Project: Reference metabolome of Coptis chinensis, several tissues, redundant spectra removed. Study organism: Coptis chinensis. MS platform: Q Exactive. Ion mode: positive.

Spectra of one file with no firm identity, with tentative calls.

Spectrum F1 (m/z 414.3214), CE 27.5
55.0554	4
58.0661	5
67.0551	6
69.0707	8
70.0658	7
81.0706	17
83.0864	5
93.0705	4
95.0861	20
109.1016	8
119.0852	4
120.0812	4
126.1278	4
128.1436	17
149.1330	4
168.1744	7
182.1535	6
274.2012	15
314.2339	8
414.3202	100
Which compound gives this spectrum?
Ion formula probably C23H44NO5+.
Assigned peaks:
m/z 67.0551 C5H7+
m/z 69.0707 C5H9+
m/z 81.0706 C6H9+
m/z 83.0864 C6H11+
m/z 93.0705 C7H9+
m/z 95.0861 C7H11+
m/z 109.1016 C8H13+
m/z 119.0852 C9H11+
m/z 149.1330 C11H17+
m/z 168.1744 C11H22N+
m/z 182.1535 C11H20NO+
m/z 274.2012 C14H28NO4+ (loss of C9H16O)
m/z 314.2339 C17H32NO4+ (loss of C6H12O)
m/z 414.3202 precursor

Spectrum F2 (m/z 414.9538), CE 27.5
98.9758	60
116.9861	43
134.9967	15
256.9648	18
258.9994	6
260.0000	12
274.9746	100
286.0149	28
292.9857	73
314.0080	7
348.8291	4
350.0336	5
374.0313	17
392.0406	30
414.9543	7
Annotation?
Reads as inorganic or metal-containing ion.

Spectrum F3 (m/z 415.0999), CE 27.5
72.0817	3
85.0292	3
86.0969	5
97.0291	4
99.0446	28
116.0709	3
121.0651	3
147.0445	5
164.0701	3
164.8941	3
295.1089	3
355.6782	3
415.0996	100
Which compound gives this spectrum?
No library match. No formula scored well. Fragments with one fitting formula: 121.0651 C8H9O+, 116.0709 C5H10NO2+, 99.0446 C5H7O2+, 97.0291 C5H5O2+, 86.0969 C5H12N+. Possible markers: 86.0969 (leucine or isoleucine immonium).

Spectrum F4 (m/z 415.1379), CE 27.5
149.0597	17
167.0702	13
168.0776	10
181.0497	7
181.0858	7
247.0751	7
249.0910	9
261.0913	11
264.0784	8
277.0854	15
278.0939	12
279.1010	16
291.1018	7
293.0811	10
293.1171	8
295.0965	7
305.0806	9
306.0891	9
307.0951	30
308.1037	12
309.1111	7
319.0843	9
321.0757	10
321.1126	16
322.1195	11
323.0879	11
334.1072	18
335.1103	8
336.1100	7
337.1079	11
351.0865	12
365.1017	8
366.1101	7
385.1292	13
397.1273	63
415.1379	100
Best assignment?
C22H23O8+; most likely C22H22O8 as [M+H]+. No structure assigned.
Candidates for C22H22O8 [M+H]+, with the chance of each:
0.19 COc1cc2c(c(OC)c1OC)-c1cc3c(cc1C(O)C1COC(=O)C1C2)OCO3
0.06 COc1cc2c(c(OC)c1OC)-c1cc3c(cc1CC1COC(=O)C1C2O)OCO3
0.03 COc1cc(-c2c3c(cc4c2OCO4)C(O)C2COC(=O)C2C3)cc(OC)c1OC
0.72 not listed
Assigned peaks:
m/z 149.0597 C9H9O2+
m/z 167.0702 C9H11O3+
m/z 168.0776 C9H12O3+•
m/z 181.0497 C9H9O4+
m/z 181.0858 C10H13O3+
m/z 247.0751 C17H11O2+ (loss of C5H12O6)
m/z 249.0910 C17H13O2+ (loss of C5H10O6)
m/z 261.0913 C18H13O2+ (loss of C4H10O6)
m/z 264.0784 C17H12O3+•
m/z 277.0854 C18H13O3+ (loss of C4H10O5)
m/z 278.0939 C18H14O3+•
m/z 279.1010 C18H15O3+ (loss of C4H8O5)
m/z 291.1018 C19H15O3+ (loss of C3H8O5)
m/z 293.0811 C18H13O4+ (loss of C4H10O4)
m/z 293.1171 C19H17O3+ (loss of C3H6O5)
m/z 295.0965 C18H15O4+ (loss of C4H8O4)
m/z 305.0806 C19H13O4+ (loss of C3H10O4)
m/z 306.0891 C19H14O4+•
m/z 308.1037 C19H16O4+•
m/z 309.1111 C19H17O4+ (loss of C3H6O4)
m/z 321.0757 C19H13O5+ (loss of C3H10O3)
m/z 321.1126 C20H17O4+ (loss of C2H6O4)
m/z 322.1195 C20H18O4+•
m/z 337.1079 C20H17O5+ (loss of C2H6O3)
m/z 351.0865 C20H15O6+ (loss of C2H8O2)
m/z 365.1017 C21H17O6+ (loss of CH6O2)
m/z 366.1101 C21H18O6+•
m/z 385.1292 C21H21O7+ (loss of CH2O)
m/z 397.1273 C22H21O7+ (loss of H2O)
m/z 415.1379 precursor

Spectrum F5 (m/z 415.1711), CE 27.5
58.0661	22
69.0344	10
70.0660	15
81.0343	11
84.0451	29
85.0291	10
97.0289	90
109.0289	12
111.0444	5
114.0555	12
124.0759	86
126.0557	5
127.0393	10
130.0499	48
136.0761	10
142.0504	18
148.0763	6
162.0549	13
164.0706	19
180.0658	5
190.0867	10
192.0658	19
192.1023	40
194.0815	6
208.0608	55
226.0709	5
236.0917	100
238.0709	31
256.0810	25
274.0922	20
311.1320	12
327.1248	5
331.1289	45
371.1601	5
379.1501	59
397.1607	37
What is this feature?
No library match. Ranked ion formulas (unconfirmed): C18H27N2O9+ (score 0.79, explains 93%). The first would be C18H26N2O9 as [M+H]+. Under C18H27N2O9+: assigned ions: 397.1607 C18H25N2O8+, 379.1501 C18H23N2O7+, 331.1289 C17H19N2O5+, 274.0922 C11H16NO7+, 256.0810 C11H14NO6+, 238.0709 C11H12NO5+, 236.0917 C12H14NO4+, 226.0709 C10H12NO5+, 208.0608 C10H10NO4+, 194.0815 C10H12NO3+, 192.1023 C11H14NO2+, 192.0658 C10H10NO3+, 190.0867 C11H12NO2+, 180.0658 C9H10NO3+, 164.0706 C9H10NO2+, 162.0549 C9H8NO2+, 148.0763 C9H10NO+, 142.0504 C6H8NO3+, 136.0761 C8H10NO+, 130.0499 C5H8NO3+, 127.0393 C6H7O3+, 126.0557 C6H8NO2+, 124.0759 C7H10NO+, 114.0555 C5H8NO2+, 111.0444 C6H7O2+, 109.0289 C6H5O2+, 97.0289 C5H5O2+, 85.0291 C4H5O2+, 84.0451 C4H6NO+, 81.0343 C5H5O+, 70.0660 C4H8N+, 69.0344 C4H5O+, 58.0661 C3H8N+. Losses from the precursor: H2O to 397.1607, 2 H2O to 379.1501.

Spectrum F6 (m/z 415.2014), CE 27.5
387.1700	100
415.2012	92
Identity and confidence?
Ion formula probably C26H27N2O3+. Class: Benzopyrans.
Assigned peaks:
m/z 387.1700 C24H23N2O3+ (loss of C2H4)
m/z 415.2012 precursor

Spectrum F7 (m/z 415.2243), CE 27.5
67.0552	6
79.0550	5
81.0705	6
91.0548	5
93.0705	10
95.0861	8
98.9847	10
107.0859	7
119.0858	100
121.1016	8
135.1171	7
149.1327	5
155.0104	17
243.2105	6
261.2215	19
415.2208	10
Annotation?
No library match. Ranked ion formulas (unconfirmed): C21H36O6P+ (score 0.76, explains 92%); C26H32NaO3+ (score 0.10, explains 92%). The first would be C21H35O6P as [M+H]+. Under C21H36O6P+: assigned ions: 261.2215 C18H29O+, 243.2105 C18H27+, 155.0104 C3H8O5P+, 149.1327 C11H17+, 135.1171 C10H15+, 121.1016 C9H13+, 119.0858 C9H11+, 107.0859 C8H11+, 98.9847 H4O4P+, 95.0861 C7H11+, 93.0705 C7H9+, 91.0548 C7H7+, 81.0705 C6H9+, 79.0550 C6H7+, 67.0552 C5H7+.

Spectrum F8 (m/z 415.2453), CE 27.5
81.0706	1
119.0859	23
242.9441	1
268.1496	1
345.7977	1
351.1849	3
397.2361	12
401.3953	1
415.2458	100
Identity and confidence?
C23H36NaO5+; most likely C23H36O5 as [M+Na]+. No structure assigned.
Candidates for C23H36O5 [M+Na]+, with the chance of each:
0.49 Viprostol, C=CC(O)(CC=CC1C(O)CC(=O)C1CC=CCCCC(=O)OC)CCCC
0.07 CCCC1(C(O)CC=CC2C(O)CC(=O)C2CC=CCCCC(=O)O)CCC1
0.44 not listed
Assigned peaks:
m/z 81.0706 C6H9+
m/z 119.0859 C9H11+
m/z 397.2361 C23H34NaO4+ (loss of H2O)
m/z 415.2458 precursor

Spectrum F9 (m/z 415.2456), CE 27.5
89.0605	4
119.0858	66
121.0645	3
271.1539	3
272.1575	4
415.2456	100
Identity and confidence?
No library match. Ranked ion formulas (unconfirmed): C23H36NaO5+ (score 0.11, explains 55%). Fragments with one fitting formula: 119.0858 C9H11+.

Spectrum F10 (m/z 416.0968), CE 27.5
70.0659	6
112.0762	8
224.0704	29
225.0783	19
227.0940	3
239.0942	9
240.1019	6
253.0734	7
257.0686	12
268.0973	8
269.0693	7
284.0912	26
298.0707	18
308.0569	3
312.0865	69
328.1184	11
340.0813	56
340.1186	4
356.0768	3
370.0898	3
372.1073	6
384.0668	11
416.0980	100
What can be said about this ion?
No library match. Ranked ion formulas (unconfirmed): C20H18NO9+ (score 0.79, explains 92%). Under C20H18NO9+: assigned ions: 372.1073 C19H18NO7+, 356.0768 C18H14NO7+, 340.0813 C18H14NO6+, 328.1184 C18H18NO5+, 312.0865 C17H14NO5+, 308.0569 C17H10NO5+, 298.0707 C16H12NO5+, 284.0912 C16H14NO4+, 268.0973 C16H14NO3+, 240.1019 C15H14NO2+, 224.0704 C14H10NO2+.

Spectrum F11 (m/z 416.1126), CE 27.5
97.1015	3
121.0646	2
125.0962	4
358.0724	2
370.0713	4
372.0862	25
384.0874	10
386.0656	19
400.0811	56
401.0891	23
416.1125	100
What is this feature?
Ion formula probably C24H18NO6+.
Assigned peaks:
m/z 121.0646 C8H9O+
m/z 358.0724 C21H12NO5+ (loss of C3H6O)
m/z 370.0713 C22H12NO5+ (loss of C2H6O)
m/z 372.0862 C22H14NO5+ (loss of C2H4O)
m/z 384.0874 C23H14NO5+ (loss of CH4O)
m/z 386.0656 C22H12NO6+ (loss of C2H6)
m/z 400.0811 C23H14NO6+ (loss of CH4)
m/z 401.0891 C23H15NO6+•
m/z 416.1125 precursor

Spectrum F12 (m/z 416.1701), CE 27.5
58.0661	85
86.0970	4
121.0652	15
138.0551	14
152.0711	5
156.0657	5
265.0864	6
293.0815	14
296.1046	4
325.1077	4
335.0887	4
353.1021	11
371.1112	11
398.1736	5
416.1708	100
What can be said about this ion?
Ion formula probably C22H26NO7+.
Assigned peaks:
m/z 58.0661 C3H8N+
m/z 86.0970 C5H12N+
m/z 121.0652 C8H9O+
m/z 138.0551 C7H8NO2+
m/z 152.0711 C8H10NO2+
m/z 156.0657 C7H10NO3+
m/z 265.0864 C17H13O3+ (loss of C5H13NO4)
m/z 325.1077 C19H17O5+ (loss of C3H9NO2)
m/z 353.1021 C20H17O6+ (loss of C2H9NO)
m/z 416.1708 precursor

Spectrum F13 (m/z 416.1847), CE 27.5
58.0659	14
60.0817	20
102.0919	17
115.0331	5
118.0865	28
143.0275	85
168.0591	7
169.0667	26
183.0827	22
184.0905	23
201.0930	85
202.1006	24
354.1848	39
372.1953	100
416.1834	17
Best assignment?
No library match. Ranked ion formulas (unconfirmed): C18H30N3O6S+ (score 0.34, explains 85%). Losses from the precursor: CO2 to 372.1953. Fragments with one fitting formula: 118.0865 C5H12NO2+, 102.0919 C5H12NO+.

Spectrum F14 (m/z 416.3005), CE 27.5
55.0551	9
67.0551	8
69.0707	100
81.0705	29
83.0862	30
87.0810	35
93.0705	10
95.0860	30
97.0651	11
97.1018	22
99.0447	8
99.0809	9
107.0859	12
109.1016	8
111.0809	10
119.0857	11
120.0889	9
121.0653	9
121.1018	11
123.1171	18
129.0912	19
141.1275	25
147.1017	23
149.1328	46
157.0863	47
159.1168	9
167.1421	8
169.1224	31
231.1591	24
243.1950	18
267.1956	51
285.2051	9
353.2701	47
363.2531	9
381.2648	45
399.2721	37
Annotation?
C22H42NO6+; most likely C22H38O6 as [M+NH4]+. No structure assigned.
Assigned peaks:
m/z 55.0551 C4H7+
m/z 67.0551 C5H7+
m/z 69.0707 C5H9+
m/z 81.0705 C6H9+
m/z 83.0862 C6H11+
m/z 87.0810 C5H11O+
m/z 93.0705 C7H9+
m/z 95.0860 C7H11+
m/z 97.0651 C6H9O+
m/z 97.1018 C7H13+
m/z 99.0447 C5H7O2+
m/z 99.0809 C6H11O+
m/z 107.0859 C8H11+
m/z 109.1016 C8H13+
m/z 111.0809 C7H11O+
m/z 119.0857 C9H11+
m/z 121.0653 C8H9O+
m/z 121.1018 C9H13+
m/z 123.1171 C9H15+
m/z 129.0912 C7H13O2+
m/z 141.1275 C9H17O+
m/z 147.1017 C7H15O3+
m/z 149.1328 C11H17+
m/z 157.0863 C8H13O3+
m/z 159.1168 C12H15+
m/z 169.1224 C10H17O2+
m/z 231.1591 C12H23O4+ (loss of C10H19NO2)
m/z 243.1950 C14H27O3+ (loss of C8H15NO3)
m/z 267.1956 C16H27O3+ (loss of C6H15NO3)
m/z 285.2051 C16H29O4+ (loss of C6H13NO2)
m/z 353.2701 C21H37O4+ (loss of CH5NO2)
m/z 363.2531 C22H35O4+ (loss of 2 H2O + NH3)
m/z 381.2648 C22H37O5+ (loss of H2O + NH3)

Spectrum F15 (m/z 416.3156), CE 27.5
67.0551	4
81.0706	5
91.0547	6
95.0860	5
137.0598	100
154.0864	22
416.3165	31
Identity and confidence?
A weak lead: FA 18:2 amide of dopamine, C26H41NO3, [M+H]+.
Assigned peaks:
m/z 67.0551 C5H7+
m/z 81.0706 C6H9+
m/z 91.0547 C7H7+
m/z 95.0860 C7H11+
m/z 137.0598 C8H9O2+
m/z 154.0864 C8H12NO2+
m/z 416.3165 precursor

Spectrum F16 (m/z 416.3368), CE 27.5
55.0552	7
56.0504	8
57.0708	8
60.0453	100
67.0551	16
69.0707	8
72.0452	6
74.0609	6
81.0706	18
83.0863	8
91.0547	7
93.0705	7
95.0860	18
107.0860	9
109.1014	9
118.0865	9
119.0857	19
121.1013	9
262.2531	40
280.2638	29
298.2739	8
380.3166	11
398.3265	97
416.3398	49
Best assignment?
Ion formula probably C23H46NO5+.
Candidates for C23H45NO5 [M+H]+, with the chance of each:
0.10 CCCCCCCCCCC=CC(O)CCC(O)C(CO)NC(=O)OC(C)(C)C
0.90 not listed
Assigned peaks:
m/z 55.0552 C4H7+
m/z 56.0504 C3H6N+
m/z 57.0708 C4H9+
m/z 60.0453 C2H6NO+
m/z 67.0551 C5H7+
m/z 69.0707 C5H9+
m/z 72.0452 C3H6NO+
m/z 74.0609 C3H8NO+
m/z 81.0706 C6H9+
m/z 83.0863 C6H11+
m/z 91.0547 C7H7+
m/z 93.0705 C7H9+
m/z 95.0860 C7H11+
m/z 107.0860 C8H11+
m/z 109.1014 C8H13+
m/z 118.0865 C5H12NO2+
m/z 119.0857 C9H11+
m/z 121.1013 C9H13+
m/z 280.2638 C18H34NO+ (loss of C5H12O4)
m/z 298.2739 C18H36NO2+ (loss of C5H10O3)
m/z 380.3166 C23H42NO3+ (loss of 2 H2O)
m/z 398.3265 C23H44NO4+ (loss of H2O)
m/z 416.3398 precursor
